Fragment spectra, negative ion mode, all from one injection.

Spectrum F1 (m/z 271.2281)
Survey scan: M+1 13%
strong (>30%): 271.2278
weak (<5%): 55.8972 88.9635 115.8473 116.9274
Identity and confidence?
Best ion formula, uncertain: C16H31O3-. It comes off at 3.7 min. Collision energy 21.5.

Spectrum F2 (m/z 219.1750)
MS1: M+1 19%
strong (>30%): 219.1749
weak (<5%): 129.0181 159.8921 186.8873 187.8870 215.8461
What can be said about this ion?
Best ion formula, uncertain: C15H23O-. A better scan would help confirm this. It comes off at 3.7 min. Collision energy 21.5.

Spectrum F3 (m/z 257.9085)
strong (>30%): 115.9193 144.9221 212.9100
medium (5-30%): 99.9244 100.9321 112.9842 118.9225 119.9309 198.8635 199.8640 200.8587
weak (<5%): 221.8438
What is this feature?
Reads as inorganic or metal-containing ion. It comes off at 3.7 min. Collision energy 21.5.

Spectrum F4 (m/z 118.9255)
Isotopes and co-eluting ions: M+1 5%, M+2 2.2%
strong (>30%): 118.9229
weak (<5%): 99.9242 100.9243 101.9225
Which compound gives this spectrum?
Reads as inorganic or metal-containing ion. It comes off at 3.7 min. Collision energy 21.5.

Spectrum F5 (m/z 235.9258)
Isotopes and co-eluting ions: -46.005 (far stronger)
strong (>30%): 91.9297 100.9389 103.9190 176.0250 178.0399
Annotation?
Reads as inorganic or metal-containing ion. A better scan would help confirm this. It comes off at 3.7 min. Collision energy 21.5.

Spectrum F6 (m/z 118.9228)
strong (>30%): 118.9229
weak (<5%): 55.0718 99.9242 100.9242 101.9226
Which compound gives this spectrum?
Reads as inorganic or metal-containing ion. It comes off at 3.7 min. Collision energy 21.5.

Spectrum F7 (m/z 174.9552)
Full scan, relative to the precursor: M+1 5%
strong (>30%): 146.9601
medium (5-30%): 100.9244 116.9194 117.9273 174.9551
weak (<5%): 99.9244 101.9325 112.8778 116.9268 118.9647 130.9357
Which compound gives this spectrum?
Reads as inorganic or metal-containing ion. It comes off at 3.7 min. Collision energy 21.5.

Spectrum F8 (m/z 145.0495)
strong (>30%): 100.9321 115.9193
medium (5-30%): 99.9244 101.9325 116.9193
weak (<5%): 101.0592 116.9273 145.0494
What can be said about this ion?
Reads as inorganic or metal-containing ion. The spectrum may be mixed. It comes off at 3.7 min. Collision energy 21.5.

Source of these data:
Sample origin: Solanum lycopersicum
Mass spectrometer: Thermo Q Exactive Plus Orbitrap
Study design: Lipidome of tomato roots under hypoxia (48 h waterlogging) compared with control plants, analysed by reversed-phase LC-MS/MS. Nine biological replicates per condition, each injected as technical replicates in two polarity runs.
Material: roots
Treatment: hypoxia (48 h waterlogging)
Strain: Moneymaker
Extract: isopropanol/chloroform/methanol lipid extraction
Method: C30 reversed phase, negative mode
Data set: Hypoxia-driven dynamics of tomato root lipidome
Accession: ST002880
